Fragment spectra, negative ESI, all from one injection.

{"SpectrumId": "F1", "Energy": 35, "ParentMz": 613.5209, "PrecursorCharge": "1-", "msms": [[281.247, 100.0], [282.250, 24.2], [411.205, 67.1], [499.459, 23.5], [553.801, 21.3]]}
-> Best ion formula, uncertain: C40H69O4-. Much of the strong signal is not assigned to this ion. It comes off at 179 s.

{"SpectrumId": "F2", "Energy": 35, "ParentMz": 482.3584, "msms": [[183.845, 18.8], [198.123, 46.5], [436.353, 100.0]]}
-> Neutral losses: CH2O2 to 436.353. Main product ions: 436.353 C25H46N3O3-, 198.123 C9H16N3O2-. Best ion formula, uncertain: C26H48N3O5-. The spectrum may be mixed. It comes off at 174 s.

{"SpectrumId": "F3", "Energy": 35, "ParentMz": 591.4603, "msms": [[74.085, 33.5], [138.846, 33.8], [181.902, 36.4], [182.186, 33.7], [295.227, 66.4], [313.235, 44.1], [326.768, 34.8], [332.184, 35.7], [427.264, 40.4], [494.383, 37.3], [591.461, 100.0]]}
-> Best ion formula, uncertain: C36H63O6-. This scan alone may not settle the call. Much of the strong signal is not assigned to this ion. It comes off at 180 s.

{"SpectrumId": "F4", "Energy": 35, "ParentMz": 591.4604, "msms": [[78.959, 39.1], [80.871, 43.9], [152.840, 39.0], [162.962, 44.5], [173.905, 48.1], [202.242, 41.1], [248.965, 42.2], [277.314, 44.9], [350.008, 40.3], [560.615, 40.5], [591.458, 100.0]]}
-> Best ion formula, uncertain: C36H63O6-. This scan alone may not settle the call. Much of the strong signal is not assigned to this ion. It comes off at 177 s.

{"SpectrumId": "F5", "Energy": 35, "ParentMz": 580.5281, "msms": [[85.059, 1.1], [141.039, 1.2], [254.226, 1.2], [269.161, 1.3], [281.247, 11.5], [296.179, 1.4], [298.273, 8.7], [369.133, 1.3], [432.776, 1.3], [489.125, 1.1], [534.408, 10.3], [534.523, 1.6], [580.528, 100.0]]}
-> Neutral losses: CH2O2 to 534.523. Best ion formula, uncertain: C36H70NO4-. This scan alone may not settle the call. It comes off at 170 s.

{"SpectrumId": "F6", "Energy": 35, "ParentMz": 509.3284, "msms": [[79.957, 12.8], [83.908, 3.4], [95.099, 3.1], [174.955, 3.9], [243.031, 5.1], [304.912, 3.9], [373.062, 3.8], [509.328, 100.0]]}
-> Composition C29H49O5S-; not identified further. This scan alone may not settle the call. It comes off at 178 s.

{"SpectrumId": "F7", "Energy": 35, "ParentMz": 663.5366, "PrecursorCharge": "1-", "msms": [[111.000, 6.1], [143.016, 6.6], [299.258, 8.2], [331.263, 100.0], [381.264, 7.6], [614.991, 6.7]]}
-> Best ion formula, uncertain: C44H71O4-. This scan alone may not settle the call. It comes off at 171 s.

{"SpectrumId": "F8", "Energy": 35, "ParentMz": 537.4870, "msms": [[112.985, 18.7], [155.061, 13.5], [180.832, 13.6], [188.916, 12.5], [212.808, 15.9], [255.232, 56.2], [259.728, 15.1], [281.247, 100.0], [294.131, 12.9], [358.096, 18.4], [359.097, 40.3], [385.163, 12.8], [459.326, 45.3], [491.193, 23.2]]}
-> Composition C34H65O4-; not identified further. This scan alone may not settle the call. Much of the strong signal is not assigned to this ion. The spectrum may be mixed. It comes off at 174 s.

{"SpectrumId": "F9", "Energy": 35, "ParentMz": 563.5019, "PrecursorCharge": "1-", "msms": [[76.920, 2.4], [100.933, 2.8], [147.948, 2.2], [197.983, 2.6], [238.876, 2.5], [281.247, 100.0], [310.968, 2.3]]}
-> Best ion formula, uncertain: C36H67O4-. It comes off at 176 s.

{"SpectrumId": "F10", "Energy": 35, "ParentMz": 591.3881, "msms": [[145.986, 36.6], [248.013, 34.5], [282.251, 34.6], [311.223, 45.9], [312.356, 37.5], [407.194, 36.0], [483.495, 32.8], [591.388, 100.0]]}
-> Best ion formula, uncertain: C34H55O8-. This scan alone may not settle the call. It comes off at 174 s.

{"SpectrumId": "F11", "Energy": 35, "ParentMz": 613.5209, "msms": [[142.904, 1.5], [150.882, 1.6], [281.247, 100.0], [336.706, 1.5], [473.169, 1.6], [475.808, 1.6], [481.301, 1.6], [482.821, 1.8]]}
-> Best ion formula, uncertain: C40H69O4-. It comes off at 178 s.

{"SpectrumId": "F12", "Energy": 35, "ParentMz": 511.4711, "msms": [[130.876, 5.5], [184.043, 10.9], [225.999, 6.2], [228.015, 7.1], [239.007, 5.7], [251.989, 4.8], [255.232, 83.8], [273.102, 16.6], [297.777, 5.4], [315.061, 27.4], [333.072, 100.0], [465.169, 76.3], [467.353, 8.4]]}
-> Composition C32H63O4-; not identified further. Much of the strong signal is not assigned to this ion. The spectrum may be mixed. It comes off at 171 s.

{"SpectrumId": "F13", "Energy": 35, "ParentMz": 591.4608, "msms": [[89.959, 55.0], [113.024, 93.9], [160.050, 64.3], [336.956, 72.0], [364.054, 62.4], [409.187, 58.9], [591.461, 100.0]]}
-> Composition C36H63O6-; not identified further. This scan alone may not settle the call. The spectrum may be mixed. It comes off at 173 s.

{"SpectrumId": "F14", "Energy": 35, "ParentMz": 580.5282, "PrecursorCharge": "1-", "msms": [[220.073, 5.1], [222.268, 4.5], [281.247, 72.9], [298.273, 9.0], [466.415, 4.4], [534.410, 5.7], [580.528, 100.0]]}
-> Best ion formula, uncertain: C36H70NO4-. This scan alone may not settle the call. It comes off at 176 s.

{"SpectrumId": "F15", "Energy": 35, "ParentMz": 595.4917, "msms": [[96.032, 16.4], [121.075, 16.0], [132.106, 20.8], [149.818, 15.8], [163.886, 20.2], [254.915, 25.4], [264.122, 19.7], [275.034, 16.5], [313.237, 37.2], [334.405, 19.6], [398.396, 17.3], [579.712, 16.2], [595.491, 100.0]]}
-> Best ion formula, uncertain: C36H67O6-. Another ion of the same compound would help confirm this. The spectrum may be mixed. It comes off at 181 s.

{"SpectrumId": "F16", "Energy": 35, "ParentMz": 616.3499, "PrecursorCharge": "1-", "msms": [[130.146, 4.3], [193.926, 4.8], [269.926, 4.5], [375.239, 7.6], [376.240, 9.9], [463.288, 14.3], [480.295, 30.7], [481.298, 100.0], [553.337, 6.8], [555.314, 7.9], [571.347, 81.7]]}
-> Tentative formulas, best first: C34H50NO9- 0.30. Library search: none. It comes off at 176 s.

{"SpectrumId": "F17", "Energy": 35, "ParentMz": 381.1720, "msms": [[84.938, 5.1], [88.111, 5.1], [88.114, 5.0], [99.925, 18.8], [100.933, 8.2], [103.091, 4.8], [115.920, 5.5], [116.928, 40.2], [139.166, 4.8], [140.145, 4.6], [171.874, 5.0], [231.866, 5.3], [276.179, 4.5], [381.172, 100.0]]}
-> No confident formula. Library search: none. It comes off at 170 s.

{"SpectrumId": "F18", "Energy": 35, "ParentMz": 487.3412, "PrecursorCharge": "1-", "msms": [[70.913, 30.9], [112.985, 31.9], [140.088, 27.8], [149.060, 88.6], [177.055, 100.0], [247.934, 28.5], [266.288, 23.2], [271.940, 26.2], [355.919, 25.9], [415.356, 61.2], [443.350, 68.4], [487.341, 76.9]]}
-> Neutral losses: CO2 to 443.350. Best ion formula, uncertain: C30H47O5-. This scan alone may not settle the call. It comes off at 179 s.

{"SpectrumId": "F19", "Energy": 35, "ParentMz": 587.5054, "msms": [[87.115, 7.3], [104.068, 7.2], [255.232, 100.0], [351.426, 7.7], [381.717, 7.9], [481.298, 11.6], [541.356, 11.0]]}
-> Best ion formula, uncertain: C38H67O4-. This scan alone may not settle the call. It comes off at 173 s.

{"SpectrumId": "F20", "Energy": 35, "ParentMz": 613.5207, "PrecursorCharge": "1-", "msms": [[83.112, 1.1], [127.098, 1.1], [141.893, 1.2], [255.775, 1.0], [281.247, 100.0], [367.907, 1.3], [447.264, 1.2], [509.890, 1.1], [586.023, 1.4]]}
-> Best ion formula, uncertain: C40H69O4-. It comes off at 173 s.

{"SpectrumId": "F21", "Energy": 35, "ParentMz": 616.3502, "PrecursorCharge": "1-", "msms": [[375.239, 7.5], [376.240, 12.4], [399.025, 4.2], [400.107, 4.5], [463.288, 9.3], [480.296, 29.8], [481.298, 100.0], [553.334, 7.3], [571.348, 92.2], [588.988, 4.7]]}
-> Tentative formulas, best first: C34H50NO9- 0.17. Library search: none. It comes off at 169 s.

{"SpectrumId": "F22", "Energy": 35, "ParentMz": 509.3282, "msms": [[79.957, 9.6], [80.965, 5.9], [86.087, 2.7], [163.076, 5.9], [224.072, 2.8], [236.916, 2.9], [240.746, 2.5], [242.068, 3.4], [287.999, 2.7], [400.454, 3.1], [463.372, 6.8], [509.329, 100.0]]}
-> Best ion formula, uncertain: C29H49O5S-. Class: Prenol lipids. This scan alone may not settle the call. It comes off at 175 s.

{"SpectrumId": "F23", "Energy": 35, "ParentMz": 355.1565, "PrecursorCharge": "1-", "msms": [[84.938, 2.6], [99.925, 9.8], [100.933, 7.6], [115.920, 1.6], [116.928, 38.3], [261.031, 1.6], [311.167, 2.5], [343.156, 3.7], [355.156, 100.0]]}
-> Likely iron adduct ion: FeC17H31O4-. It comes off at 174 s.

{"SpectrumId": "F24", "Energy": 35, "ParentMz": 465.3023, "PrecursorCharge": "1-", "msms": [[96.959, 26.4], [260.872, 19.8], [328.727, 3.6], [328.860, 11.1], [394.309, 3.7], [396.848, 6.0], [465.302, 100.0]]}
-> [M-H]- of C27H46O4S; a weak lead is cholesterol sulfate, CC(C)CCCC(C)C1CCC2C3CC=C4CC(OS(=O)(=O)O)CCC4(C)C3CCC12C or something close to it. It comes off at 173 s.

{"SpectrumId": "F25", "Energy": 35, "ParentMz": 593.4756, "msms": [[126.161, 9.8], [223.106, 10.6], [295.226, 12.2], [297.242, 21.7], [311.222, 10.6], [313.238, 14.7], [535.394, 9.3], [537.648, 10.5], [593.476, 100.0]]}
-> Best ion formula, uncertain: C36H65O6-. It comes off at 180 s.

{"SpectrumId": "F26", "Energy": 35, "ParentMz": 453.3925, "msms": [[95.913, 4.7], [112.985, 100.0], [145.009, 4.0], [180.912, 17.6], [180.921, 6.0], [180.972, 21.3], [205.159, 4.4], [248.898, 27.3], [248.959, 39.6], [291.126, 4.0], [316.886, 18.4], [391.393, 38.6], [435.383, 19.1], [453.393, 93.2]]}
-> Main product ions: 435.383 C28H51O3-, 391.393 C27H51O-, 205.159 C14H21O-. Likely formula C28H54O4 ([M-H]-, ion C28H53O4-). Much of the strong signal is not assigned to this ion. The spectrum may be mixed. It comes off at 177 s.

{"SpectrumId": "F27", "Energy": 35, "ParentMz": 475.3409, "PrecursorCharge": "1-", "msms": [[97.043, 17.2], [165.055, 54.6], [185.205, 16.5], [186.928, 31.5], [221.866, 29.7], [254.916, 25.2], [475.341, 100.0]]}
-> Best ion formula, uncertain: C29H47O5-. This scan alone may not settle the call. The spectrum may be mixed. It comes off at 175 s.

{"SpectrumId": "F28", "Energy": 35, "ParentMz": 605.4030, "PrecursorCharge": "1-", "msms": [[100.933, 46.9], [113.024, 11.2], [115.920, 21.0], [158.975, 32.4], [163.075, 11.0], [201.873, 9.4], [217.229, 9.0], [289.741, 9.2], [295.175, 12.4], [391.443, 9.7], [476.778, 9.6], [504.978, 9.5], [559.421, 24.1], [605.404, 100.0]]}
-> Best ion formula, uncertain: C35H57O8-. This scan alone may not settle the call. It comes off at 178 s.

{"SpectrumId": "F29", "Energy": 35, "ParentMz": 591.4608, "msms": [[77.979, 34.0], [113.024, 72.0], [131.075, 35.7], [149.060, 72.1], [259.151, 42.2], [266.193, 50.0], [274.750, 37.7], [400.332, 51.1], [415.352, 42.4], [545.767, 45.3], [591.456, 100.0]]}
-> Composition C36H63O6-; not identified further. This scan alone may not settle the call. The spectrum may be mixed. It comes off at 170 s.

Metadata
Organism: Homo sapiens
Instrument: Obitrap ID-X Tribrid
Clinical group: deceased body donor
Material: tibial bone
Decomposition stage: Skeletonised
Time: 790 days post-mortem
Method: HILIC, negative ESI, metabolomics
Title: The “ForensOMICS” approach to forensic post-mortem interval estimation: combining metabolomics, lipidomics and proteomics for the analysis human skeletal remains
